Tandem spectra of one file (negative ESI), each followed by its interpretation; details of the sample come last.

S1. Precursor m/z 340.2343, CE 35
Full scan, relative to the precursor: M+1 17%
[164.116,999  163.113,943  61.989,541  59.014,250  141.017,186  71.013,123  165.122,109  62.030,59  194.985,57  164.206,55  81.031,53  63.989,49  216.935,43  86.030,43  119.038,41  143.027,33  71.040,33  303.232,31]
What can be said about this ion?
Best ion formula, uncertain: C23H31O2-. What was isolated is the M+1 isotope of that ion. Retention time: 3.0 min.

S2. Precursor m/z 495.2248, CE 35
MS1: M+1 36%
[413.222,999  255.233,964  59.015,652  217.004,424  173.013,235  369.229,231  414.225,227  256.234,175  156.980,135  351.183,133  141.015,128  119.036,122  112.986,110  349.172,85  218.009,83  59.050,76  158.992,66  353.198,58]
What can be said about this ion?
Fragments with one fitting formula: 59.050 C3H7O-, 59.015 C2H3O2-. Retention time: 3.0 min.

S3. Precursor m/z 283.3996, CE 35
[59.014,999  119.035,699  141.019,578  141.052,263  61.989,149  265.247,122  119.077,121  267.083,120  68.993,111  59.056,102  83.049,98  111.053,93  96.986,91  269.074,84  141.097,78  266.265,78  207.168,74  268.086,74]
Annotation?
Fragments with one fitting formula: 59.014 C2H3O2-. Retention time: 3.7 min.

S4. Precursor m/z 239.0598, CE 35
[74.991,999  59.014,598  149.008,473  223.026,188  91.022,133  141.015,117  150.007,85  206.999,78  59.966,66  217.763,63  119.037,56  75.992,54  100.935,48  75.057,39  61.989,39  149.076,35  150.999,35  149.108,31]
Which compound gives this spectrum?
Fragments with one fitting formula: 59.014 C2H3O2-. Ranked ion formulas (unconfirmed): C8H15O6S- 0.11. Retention time: 4.0 min.

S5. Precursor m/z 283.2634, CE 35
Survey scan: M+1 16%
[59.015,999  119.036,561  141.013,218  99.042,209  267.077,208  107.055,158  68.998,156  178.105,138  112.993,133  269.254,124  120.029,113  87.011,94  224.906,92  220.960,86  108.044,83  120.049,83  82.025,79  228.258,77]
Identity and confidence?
Best ion formula, uncertain: C18H35O2-. Much of the strong signal is not assigned to this ion. Retention time: 4.2 min.

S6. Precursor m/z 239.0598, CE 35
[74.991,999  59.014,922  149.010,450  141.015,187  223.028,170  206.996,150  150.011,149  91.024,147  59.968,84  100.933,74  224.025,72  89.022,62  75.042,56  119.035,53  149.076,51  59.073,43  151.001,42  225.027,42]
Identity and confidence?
Ranked ion formulas (unconfirmed): C9H11N4O2S- 0.50. The first would be C9H12N4O2S as [M-H]-. Under C9H11N4O2S-: fragment formulas: 223.028 C8H7N4O2S-, 119.035 C5H3N4-, 74.991 C2H3OS-, 59.014 C2H3O2-. Retention time: 4.5 min.

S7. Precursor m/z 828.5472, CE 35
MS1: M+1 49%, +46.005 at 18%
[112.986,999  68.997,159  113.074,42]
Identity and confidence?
Probably HexCer 34:1;O3, C40H77NO9, as [M+CF3COO]-. Another ion of the same compound would help confirm this. Retention time: 4.7 min.
Fragment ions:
m/z 112.986 C2F3O2-

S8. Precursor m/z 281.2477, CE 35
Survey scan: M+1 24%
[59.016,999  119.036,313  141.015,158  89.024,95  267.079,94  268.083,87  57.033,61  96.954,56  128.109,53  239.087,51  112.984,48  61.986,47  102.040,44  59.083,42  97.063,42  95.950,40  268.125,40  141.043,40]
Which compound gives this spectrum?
Fragments with one fitting formula: 57.033 C3H5O-. Retention time: 4.8 min.

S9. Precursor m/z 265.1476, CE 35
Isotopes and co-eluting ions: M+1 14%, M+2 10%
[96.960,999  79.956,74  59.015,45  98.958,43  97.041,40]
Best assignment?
[M-H]- of C12H26O4S; probably Dodecyl sulfate, CCCCCCCCCCCCOS(=O)(=O)O or a near isomer. This scan alone may not settle the call. Retention time: 4.8 min.
Fragment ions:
m/z 96.960 HO4S- (loss of C12H24)
Chance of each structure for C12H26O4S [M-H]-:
Dodecyl sulfate, CCCCCCCCCCCCOS(=O)(=O)O, p=0.74
other, p=0.26

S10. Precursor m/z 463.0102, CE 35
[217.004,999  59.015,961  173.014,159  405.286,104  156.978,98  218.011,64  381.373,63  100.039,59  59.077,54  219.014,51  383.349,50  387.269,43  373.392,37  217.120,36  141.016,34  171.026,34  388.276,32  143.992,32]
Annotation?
Fragments with one fitting formula: 59.015 C2H3O2-. Ranked ion formulas (unconfirmed): C11H17N2O14P2- 0.12. Retention time: 4.9 min.

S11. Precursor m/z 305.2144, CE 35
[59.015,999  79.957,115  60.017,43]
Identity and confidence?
Fragments with one fitting formula: 59.015 C2H3O2-. Ranked ion formulas (unconfirmed): C16H33O3S- 0.78. The first would be C16H34O3S as [M-H]-. The spectrum may be mixed. Retention time: 4.9 min.

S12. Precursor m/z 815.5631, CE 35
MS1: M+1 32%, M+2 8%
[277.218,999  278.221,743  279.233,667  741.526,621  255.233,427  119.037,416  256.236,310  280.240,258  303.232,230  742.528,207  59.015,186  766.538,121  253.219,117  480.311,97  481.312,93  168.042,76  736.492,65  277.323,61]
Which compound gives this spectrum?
Probably PC 34:3, C42H78NO8P, as [M+CH3COO]-. What was isolated is the M+1 isotope of that ion. Retention time: 4.9 min.

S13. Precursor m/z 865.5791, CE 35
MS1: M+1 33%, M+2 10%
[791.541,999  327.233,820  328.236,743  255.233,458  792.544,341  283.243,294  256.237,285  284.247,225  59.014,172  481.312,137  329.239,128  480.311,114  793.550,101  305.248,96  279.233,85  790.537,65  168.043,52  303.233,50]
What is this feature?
Best ion formula, uncertain: C45H86O13P-. Likely class: Glycerophospholipids. Retention time: 5.1 min.
Fragment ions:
m/z 791.541 C42H80O11P- (loss of C3H6O2)
m/z 481.312 C27H45O7-
m/z 305.248 C20H33O2-
m/z 303.233 C20H31O2-
m/z 283.243 C21H31-
m/z 279.233 C18H31O2-
m/z 255.233 C16H31O2-
m/z 59.014 C2H3O2-

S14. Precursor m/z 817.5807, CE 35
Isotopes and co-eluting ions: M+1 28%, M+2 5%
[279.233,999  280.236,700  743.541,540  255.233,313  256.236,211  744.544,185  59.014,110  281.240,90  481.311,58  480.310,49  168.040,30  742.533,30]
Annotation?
Probably PC 34:2, C42H80NO8P, as [M+CH3COO]-. What was isolated is the M+1 isotope of that ion. Retention time: 5.1 min.

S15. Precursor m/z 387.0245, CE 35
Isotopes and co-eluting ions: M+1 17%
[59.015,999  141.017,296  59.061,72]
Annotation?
Probably not a sample metabolite as such: salt cluster ion, C10H15O10Na4-. Retention time: 5.7 min.

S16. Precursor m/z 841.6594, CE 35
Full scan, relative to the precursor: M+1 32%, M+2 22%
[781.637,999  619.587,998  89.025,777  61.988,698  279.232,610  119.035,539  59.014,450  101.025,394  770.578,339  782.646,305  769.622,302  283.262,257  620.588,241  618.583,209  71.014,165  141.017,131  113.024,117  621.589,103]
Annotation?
Precursor loses C2H4O2 to 781.637. Fragments with one fitting formula: 101.025 C4H5O3-, 89.025 C3H5O3-, 71.014 C3H3O2-, 59.014 C2H3O2-. Commonly read as 89.025 (lactate), though other structures fit. Retention time: 6.4 min.

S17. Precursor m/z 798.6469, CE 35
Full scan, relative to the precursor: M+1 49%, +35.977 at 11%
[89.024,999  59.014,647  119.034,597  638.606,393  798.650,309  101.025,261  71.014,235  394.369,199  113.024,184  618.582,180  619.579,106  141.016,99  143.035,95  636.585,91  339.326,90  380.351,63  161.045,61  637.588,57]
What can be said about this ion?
Probably HexCer 40:1;O3, C46H89NO9, as [M-H]-. Retention time: 6.7 min.
Fragment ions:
m/z 798.650 C46H88NO9- (precursor)
m/z 638.606 C40H80NO4- (loss of C6H8O5)
m/z 637.588 C44H77O2- (loss of C2H11NO7)
m/z 619.579 C44H75O- (loss of C2H13NO8)
m/z 618.582 C40H76NO3- (loss of C6H12O6)
m/z 394.369 C25H48NO2-
m/z 380.351 C24H46NO2-
m/z 339.326 C22H43O2-
m/z 161.045 C6H9O5-
m/z 143.035 C6H7O4-
m/z 119.034 C4H7O4-
m/z 113.024 C5H5O3-
m/z 101.025 C4H5O3-
m/z 89.024 C3H5O3-
m/z 71.014 C3H3O2-
m/z 59.014 C2H3O2-

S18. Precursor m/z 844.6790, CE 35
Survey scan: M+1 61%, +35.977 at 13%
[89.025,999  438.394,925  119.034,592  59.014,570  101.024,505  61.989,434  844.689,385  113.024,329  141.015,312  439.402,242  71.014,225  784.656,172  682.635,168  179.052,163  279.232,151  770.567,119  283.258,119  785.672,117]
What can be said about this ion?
Precursor loses C2H4O2 to 784.656. Fragments with one fitting formula: 71.014 C3H3O2-, 59.014 C2H3O2-. Retention time: 7.2 min.

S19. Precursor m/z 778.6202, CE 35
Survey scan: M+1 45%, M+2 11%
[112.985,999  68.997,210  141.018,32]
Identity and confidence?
Best ion formula, uncertain: C44H83F3NO6-. Another ion of the same compound would help confirm this. Retention time: 7.6 min.
Fragment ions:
m/z 112.985 C2F3O2-

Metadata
Acquired on: Agilent 6530 QTOF
Run details: run type: pooled QC; method: lipidomics, negative mode, reversed phase C18, Agilent 6530 QTOF; chromatography: Reversed phase; Agilent ZORBAX Eclipse Plus C18 (50 x 2.1mm,1.8um); material: Blood (serum); sample source: Serum
Title: A multi-omic census reveals obesity-associated microRNA miR-let-7 as novel instigator of adipose mitochondrial dysfunction and of intergenerational metabolic decline.
